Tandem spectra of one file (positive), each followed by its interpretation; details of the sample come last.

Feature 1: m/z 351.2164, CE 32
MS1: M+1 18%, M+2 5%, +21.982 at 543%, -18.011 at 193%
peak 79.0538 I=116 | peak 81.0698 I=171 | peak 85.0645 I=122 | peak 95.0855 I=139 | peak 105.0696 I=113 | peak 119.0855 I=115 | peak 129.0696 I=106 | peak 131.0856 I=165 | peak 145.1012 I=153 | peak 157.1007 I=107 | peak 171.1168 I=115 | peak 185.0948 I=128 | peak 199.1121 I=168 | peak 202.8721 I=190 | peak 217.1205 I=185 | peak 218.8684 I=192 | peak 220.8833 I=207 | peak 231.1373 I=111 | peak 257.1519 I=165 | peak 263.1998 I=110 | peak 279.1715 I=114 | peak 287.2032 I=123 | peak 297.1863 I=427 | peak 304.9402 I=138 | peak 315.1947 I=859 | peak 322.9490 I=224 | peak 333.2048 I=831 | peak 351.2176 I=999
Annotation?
Ion C20H31O5+, likely [M+H]+ of C20H30O5; structure open. tR 10.9 min.

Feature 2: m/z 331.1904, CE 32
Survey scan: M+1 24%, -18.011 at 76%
peak 81.0700 I=127 <C6H9+> | peak 105.0700 I=110 <C8H9+> | peak 121.0644 I=93 <C8H9O+> | peak 123.0808 I=91 <C8H11O+> | peak 129.0692 I=85 <C10H9+> | peak 141.0703 I=105 <C11H9+> | peak 143.0864 I=155 <C11H11+> | peak 145.1015 I=102 <C11H13+> | peak 155.0852 I=112 <C12H11+> | peak 157.1016 I=97 <C12H13+> | peak 159.0807 I=226 <C11H11O+> | peak 169.1010 I=96 <C13H13+> | peak 171.0805 I=294 <C12H11O+> | peak 173.0954 I=142 <C12H13O+> | peak 183.1170 I=86 <C14H15+> | peak 185.0963 I=97 <C13H13O+> | peak 187.1120 I=134 <C13H15O+> | peak 199.1114 I=124 <C14H15O+> | peak 211.1116 I=141 <C15H15O+> | peak 217.1199 I=88 | peak 219.1172 I=111 <C17H15+> | peak 229.1233 I=255 <C15H17O2+> | peak 237.1265 I=207 | peak 255.1378 I=143 <C17H19O2+ (C3H8O2 lost)> | peak 277.1579 I=171 <C20H21O+ (3 H2O lost)> | peak 295.1714 I=321 | peak 299.2004 I=211 | peak 313.1780 I=999
Identity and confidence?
Ion formula C20H27O4+; adduct and structure open. (p = 0.94). tR 10.9 min.

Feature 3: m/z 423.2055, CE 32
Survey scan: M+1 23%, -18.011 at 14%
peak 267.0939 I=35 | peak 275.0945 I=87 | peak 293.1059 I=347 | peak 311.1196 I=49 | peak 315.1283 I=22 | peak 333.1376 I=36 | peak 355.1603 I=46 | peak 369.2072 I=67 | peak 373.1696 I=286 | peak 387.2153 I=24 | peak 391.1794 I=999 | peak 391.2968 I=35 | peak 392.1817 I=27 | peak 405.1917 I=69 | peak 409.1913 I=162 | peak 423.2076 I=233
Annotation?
Precursor loses CH4O to 391.1794. Ranked ion formulas (unconfirmed): C20H31N4O4S+, score 0.11. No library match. tR 10.9 min.

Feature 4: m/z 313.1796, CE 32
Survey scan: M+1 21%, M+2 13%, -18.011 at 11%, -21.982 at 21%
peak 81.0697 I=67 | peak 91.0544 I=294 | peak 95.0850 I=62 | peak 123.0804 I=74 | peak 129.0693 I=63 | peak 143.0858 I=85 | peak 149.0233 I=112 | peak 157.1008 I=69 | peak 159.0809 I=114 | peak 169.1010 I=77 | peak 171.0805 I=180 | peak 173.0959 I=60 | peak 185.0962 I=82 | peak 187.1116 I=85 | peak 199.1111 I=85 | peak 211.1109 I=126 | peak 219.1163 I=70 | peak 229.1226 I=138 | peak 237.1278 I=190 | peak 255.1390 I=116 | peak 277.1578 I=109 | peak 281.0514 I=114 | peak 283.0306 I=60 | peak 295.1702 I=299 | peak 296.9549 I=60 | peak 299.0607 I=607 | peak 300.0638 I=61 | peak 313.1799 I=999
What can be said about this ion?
Precursor loses H2O to 295.1702, 2 H2O to 277.1578. By mass alone: 169.1010 C13H13+, 157.1008 C12H13+, 143.0858 C11H11+, 123.0804 C8H11O+, 95.0850 C7H11+, 91.0544 C7H7+, 81.0697 C6H9+. Formula: undetermined. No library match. tR 10.9 min.

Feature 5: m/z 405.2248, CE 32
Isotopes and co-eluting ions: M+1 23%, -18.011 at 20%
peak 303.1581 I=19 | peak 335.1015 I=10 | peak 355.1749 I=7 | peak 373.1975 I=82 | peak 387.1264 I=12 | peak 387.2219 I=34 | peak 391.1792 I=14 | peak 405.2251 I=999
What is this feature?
Ion C21H34NaO6+, likely [M+Na]+ of C21H34O6; structure open. tR 10.9 min.

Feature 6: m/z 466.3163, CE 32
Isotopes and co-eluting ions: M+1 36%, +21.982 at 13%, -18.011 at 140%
peak 55.0546 I=8 <C4H7+> | peak 69.0702 I=11 <C5H9+> | peak 83.0855 I=20 <C6H11+> | peak 86.0961 I=13 <C5H12N+> | peak 91.0537 I=10 <C7H7+> | peak 93.0705 I=41 <C7H9+> | peak 111.0809 I=19 <C7H11O+> | peak 129.0914 I=8 <C7H13O2+> | peak 236.1669 I=10 | peak 290.2129 I=22 | peak 292.2288 I=38 | peak 324.2176 I=9 <C18H30NO4+> | peak 338.2345 I=38 | peak 402.2967 I=28 | peak 420.3135 I=53 | peak 434.2852 I=13 | peak 448.3066 I=44 <C26H42NO5+ (H2O lost)> | peak 466.3171 I=999 <C26H44NO6+ (precursor)>
What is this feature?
Ion formula C26H44NO6+; adduct and structure open. (p = 0.96). tR 10.9 min.

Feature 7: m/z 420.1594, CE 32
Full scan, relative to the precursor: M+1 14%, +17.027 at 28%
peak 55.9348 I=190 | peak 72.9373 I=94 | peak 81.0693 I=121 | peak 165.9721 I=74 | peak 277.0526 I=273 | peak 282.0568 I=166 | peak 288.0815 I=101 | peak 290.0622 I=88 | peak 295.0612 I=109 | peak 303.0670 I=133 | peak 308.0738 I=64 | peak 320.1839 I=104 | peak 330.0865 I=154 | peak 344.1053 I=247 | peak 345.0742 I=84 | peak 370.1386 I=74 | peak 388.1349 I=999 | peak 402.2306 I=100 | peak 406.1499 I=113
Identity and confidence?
Likely iron adduct ion: FeC18H35NO4Cl+. (p = 0.80). tR 10.9 min.

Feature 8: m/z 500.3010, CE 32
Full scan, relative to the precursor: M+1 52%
peak 91.0537 I=10 | peak 107.0497 I=29 <C7H7O+> | peak 107.0732 I=33 <C7H9N+•> | peak 119.0492 I=12 <C8H7O+> | peak 120.0802 I=53 <C8H10N+> | peak 121.0646 I=41 <C8H9O+> | peak 123.0445 I=17 <C7H7O2+> | peak 125.0671 I=14 | peak 125.0857 I=10 | peak 147.0440 I=12 <C9H7O2+> | peak 165.0555 I=13 <C9H9O3+> | peak 218.1563 I=13 | peak 235.1577 I=47 <C14H21NO2+•> | peak 236.1662 I=62 | peak 336.1954 I=18 <C22H26NO2+> | peak 354.2065 I=154 <C22H28NO3+> | peak 382.2045 I=16 | peak 400.2116 I=258 <C23H30NO5+> | peak 400.3268 I=15 | peak 436.2849 I=17 <C28H38NO3+ (CH2O2 + H2O lost)> | peak 454.3007 I=36 | peak 482.2918 I=37 <C29H40NO5+ (H2O lost)> | peak 500.3018 I=999 <C29H42NO6+ (precursor)>
What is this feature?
Ion C29H42NO6+, likely [M+H]+ of C29H41NO6; structure open. Class: Carboxylic acids and derivatives. (p = 0.81). tR 10.9 min.

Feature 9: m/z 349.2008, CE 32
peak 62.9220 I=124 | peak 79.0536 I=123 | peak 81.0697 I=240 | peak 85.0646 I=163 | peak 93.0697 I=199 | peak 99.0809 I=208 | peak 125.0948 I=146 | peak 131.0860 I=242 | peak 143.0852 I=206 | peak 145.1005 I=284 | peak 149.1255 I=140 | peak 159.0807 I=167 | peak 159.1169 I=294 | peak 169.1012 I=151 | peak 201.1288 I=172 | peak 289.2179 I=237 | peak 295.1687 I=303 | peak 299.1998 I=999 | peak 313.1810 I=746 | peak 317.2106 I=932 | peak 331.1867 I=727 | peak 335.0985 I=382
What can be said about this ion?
Ion formula C20H29O5+; adduct and structure open. This scan alone may not settle the call. The spectrum may be mixed. tR 10.9 min.

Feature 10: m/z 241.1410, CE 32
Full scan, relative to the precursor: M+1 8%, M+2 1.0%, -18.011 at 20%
peak 105.0340 I=28 | peak 183.9124 I=145 | peak 201.9217 I=49 | peak 209.1149 I=999 <C10H18NaO3+ (CH4O lost)> | peak 227.9387 I=34 | peak 229.0032 I=31 | peak 241.1420 I=605 <C11H22NaO4+ (precursor)>
What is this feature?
Ion formula probably C11H22NaO4+. This scan alone may not settle the call. (p = 0.79). tR 10.9 min.

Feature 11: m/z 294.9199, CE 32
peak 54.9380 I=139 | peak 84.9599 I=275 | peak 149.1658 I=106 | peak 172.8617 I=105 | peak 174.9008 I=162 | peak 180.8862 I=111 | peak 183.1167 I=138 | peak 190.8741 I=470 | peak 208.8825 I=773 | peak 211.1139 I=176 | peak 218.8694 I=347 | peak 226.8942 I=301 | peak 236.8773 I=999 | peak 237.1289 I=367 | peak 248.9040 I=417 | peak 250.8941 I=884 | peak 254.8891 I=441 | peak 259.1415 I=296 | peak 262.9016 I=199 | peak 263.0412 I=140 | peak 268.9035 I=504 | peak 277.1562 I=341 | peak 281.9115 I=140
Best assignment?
Likely inorganic or metal-containing ion. (p = 0.80) The spectrum may be mixed. tR 10.9 min.

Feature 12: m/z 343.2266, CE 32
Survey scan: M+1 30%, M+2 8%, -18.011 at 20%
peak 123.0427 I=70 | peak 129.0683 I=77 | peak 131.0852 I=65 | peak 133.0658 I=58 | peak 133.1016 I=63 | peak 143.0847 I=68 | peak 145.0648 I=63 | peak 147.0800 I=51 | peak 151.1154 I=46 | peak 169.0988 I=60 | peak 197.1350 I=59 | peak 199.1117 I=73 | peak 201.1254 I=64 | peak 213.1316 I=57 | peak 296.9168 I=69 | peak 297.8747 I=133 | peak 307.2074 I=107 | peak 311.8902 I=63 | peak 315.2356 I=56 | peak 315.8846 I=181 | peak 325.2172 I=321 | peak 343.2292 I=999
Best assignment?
Precursor loses H2O to 325.2172. By mass alone: 133.1016 C10H13+, 131.0852 C10H11+. Formula: undetermined. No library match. tR 10.9 min.

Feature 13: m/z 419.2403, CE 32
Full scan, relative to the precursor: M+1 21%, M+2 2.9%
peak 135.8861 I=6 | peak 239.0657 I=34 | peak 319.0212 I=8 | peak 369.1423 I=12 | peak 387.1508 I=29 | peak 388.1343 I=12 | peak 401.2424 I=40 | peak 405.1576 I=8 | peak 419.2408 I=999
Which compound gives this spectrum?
Ion formula probably C22H36NaO6+. This scan alone may not settle the call. tR 10.8 min.

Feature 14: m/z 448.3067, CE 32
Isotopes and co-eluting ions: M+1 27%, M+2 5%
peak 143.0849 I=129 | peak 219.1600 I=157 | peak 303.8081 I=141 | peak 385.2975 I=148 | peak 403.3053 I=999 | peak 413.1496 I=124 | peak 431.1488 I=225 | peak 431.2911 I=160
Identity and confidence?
Ion formula probably C26H42NO5+. Another ion of the same compound would help confirm this. tR 10.9 min.

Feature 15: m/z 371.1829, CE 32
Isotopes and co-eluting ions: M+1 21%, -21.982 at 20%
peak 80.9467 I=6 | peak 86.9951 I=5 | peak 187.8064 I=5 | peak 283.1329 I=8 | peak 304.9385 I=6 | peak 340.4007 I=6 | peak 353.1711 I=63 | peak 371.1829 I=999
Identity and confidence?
Ion formula probably C20H28NaO5+. This scan alone may not settle the call. tR 10.9 min.

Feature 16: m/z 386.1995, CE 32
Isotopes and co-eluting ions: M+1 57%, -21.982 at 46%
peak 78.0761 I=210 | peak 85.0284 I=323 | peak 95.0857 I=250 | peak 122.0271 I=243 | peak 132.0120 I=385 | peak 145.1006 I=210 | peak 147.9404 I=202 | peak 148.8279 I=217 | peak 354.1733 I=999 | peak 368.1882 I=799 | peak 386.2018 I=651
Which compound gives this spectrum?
Precursor loses H2O to 368.1882, CH4O to 354.1733. By mass alone: 95.0857 C7H11+, 85.0284 C4H5O2+. Formula: undetermined. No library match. tR 10.9 min.

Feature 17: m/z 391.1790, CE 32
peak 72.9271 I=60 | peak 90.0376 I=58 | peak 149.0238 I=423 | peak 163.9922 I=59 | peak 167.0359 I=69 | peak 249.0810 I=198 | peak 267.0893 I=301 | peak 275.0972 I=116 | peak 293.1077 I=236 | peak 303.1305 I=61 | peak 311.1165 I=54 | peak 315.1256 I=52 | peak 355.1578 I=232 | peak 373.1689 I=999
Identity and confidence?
Precursor loses H2O to 373.1689. Formula: undetermined. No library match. The spectrum may be mixed. tR 10.9 min.

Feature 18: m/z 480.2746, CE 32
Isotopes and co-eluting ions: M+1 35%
peak 81.0700 I=15 <C6H9+> | peak 105.0695 I=18 <C8H9+> | peak 120.0793 I=58 | peak 129.0700 I=10 <C10H9+> | peak 131.0861 I=10 <C10H11+> | peak 144.0802 I=12 <C10H10N+> | peak 147.1040 I=16 <C10H13N+•> | peak 171.1166 I=15 <C13H15+> | peak 198.1279 I=27 <C14H16N+> | peak 202.0815 I=9 | peak 204.1379 I=28 <C13H18NO+> | peak 216.1385 I=70 <C14H18NO+> | peak 222.1245 I=10 | peak 244.1323 I=22 | peak 255.1245 I=22 | peak 262.1442 I=36 <C15H20NO3+> | peak 268.1332 I=72 <C17H18NO2+> | peak 280.1312 I=22 <C15H20O5+•> | peak 282.1491 I=10 <C18H20NO2+> | peak 294.1482 I=14 <C19H20NO2+> | peak 308.1991 I=33 <C18H28O4+•> | peak 353.1976 I=37 <C22H27NO3+•> | peak 354.2086 I=22 | peak 430.7390 I=10 | peak 434.2666 I=35 | peak 448.3037 I=109 | peak 462.2642 I=27 <C29H36NO4+ (H2O lost)> | peak 480.2742 I=999 <C29H38NO5+ (precursor)>
What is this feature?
Ion C29H38NO5+, likely [M+H]+ of C29H37NO5; structure open. (p = 0.76). tR 10.9 min.

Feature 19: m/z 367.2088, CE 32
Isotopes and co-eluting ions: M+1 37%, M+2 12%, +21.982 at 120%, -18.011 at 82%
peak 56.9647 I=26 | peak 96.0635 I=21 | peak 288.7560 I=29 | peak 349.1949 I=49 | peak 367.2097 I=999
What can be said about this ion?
Ion formula probably C18H32NaO6+. This scan alone may not settle the call. tR 10.9 min.

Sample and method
Organism or sample type: Homo sapiens
Acquired on: Thermo Q Exactive HF-X Orbitrap
Sample: birth outcome: Not-live birth; clinical group: normal semen quality; material: seminal plasma; chromatography: Reversed phase; Acquity UPLC HSS T3 C18 (100 x 2.1mm, 1.8um); seminal quality: NSQ
Data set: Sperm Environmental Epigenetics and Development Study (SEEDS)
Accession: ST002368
